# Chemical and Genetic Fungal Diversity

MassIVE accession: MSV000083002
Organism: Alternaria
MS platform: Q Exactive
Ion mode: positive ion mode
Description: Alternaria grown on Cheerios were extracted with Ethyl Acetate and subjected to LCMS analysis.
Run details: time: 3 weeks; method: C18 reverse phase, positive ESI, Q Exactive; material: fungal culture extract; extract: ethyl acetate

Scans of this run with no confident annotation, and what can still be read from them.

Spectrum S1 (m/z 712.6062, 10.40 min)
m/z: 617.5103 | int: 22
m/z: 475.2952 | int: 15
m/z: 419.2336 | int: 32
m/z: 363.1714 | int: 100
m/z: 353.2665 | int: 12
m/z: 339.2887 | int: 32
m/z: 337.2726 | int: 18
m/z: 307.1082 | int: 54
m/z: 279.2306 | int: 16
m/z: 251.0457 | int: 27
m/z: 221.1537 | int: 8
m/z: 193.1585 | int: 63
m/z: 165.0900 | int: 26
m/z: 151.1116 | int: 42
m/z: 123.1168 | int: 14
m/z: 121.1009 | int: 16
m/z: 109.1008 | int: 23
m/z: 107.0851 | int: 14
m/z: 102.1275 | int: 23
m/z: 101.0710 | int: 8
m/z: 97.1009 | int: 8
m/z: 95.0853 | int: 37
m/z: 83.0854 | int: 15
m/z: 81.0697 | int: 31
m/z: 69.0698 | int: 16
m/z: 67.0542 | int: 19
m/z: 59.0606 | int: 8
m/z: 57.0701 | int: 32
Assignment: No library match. No confident formula. Fragments with one fitting formula: 151.1116 C10H15O+, 123.1168 C9H15+, 121.1009 C9H13+, 109.1008 C8H13+, 107.0851 C8H11+, 102.1275 C6H16N+, 101.0710 C4H9N2O+, 97.1009 C7H13+, 95.0853 C7H11+, 83.0854 C6H11+, 81.0697 C6H9+, 69.0698 C5H9+, 67.0542 C5H7+, 59.0606 C2H7N2+, 57.0701 C4H9+.

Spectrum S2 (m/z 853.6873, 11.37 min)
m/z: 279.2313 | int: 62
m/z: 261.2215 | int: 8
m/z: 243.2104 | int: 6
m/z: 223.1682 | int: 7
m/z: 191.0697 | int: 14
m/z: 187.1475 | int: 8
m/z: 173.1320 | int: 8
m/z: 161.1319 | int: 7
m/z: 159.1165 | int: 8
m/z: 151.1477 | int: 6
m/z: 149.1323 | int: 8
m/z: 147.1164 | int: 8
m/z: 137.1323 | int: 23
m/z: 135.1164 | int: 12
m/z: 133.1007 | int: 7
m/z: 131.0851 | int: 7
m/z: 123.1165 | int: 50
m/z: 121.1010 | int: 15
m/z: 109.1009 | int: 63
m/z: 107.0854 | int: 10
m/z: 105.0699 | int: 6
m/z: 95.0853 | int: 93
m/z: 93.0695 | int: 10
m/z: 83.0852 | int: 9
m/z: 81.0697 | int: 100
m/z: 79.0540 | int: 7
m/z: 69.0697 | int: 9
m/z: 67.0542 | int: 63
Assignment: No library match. No confident formula. Fragments with one fitting formula: 173.1320 C13H17+, 161.1319 C12H17+, 159.1165 C12H15+, 151.1477 C11H19+, 149.1323 C11H17+, 147.1164 C11H15+, 137.1323 C10H17+, 135.1164 C10H15+, 133.1007 C10H13+, 131.0851 C10H11+, 123.1165 C9H15+, 121.1010 C9H13+, 109.1009 C8H13+, 107.0854 C8H11+, 105.0699 C8H9+, 95.0853 C7H11+, 93.0695 C7H9+, 83.0852 C6H11+, 81.0697 C6H9+, 79.0540 C6H7+, 69.0697 C5H9+, 67.0542 C5H7+.

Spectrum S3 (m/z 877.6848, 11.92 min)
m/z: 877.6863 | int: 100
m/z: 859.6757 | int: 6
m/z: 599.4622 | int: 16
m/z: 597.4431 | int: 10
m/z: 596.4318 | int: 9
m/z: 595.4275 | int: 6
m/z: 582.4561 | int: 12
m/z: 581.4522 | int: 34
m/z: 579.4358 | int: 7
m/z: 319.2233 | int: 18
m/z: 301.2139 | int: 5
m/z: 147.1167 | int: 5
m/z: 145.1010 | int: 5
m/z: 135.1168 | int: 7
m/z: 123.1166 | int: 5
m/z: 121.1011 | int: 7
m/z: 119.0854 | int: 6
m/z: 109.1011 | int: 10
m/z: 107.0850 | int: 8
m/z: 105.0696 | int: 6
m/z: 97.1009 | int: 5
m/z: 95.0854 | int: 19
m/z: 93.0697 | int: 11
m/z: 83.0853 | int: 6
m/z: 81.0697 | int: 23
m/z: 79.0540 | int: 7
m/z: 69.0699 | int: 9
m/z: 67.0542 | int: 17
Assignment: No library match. No confident formula. Losses from the precursor: H2O to 859.6757. Fragments with one fitting formula: 147.1167 C11H15+, 145.1010 C11H13+, 135.1168 C10H15+, 123.1166 C9H15+, 121.1011 C9H13+, 119.0854 C9H11+, 109.1011 C8H13+, 107.0850 C8H11+, 105.0696 C8H9+, 97.1009 C7H13+, 95.0854 C7H11+, 93.0697 C7H9+, 83.0853 C6H11+, 81.0697 C6H9+, 79.0540 C6H7+, 69.0699 C5H9+, 67.0542 C5H7+.

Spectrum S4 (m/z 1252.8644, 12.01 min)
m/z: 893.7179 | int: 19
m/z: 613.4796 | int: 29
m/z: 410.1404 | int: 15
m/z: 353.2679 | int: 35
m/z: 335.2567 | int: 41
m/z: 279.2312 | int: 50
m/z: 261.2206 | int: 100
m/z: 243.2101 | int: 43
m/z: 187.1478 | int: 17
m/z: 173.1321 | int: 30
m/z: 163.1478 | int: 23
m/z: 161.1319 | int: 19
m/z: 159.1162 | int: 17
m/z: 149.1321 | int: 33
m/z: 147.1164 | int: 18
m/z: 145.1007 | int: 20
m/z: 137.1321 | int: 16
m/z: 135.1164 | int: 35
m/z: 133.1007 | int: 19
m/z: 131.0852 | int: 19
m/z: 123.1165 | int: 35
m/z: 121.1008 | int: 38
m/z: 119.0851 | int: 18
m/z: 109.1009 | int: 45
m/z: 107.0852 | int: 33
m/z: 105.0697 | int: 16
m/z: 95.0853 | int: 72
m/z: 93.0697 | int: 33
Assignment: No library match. No confident formula. Fragments with one fitting formula: 173.1321 C13H17+, 163.1478 C12H19+, 161.1319 C12H17+, 159.1162 C12H15+, 149.1321 C11H17+, 147.1164 C11H15+, 145.1007 C11H13+, 137.1321 C10H17+, 135.1164 C10H15+, 133.1007 C10H13+, 131.0852 C10H11+, 123.1165 C9H15+, 121.1008 C9H13+, 119.0851 C9H11+, 109.1009 C8H13+, 107.0852 C8H11+, 105.0697 C8H9+, 95.0853 C7H11+, 93.0697 C7H9+.
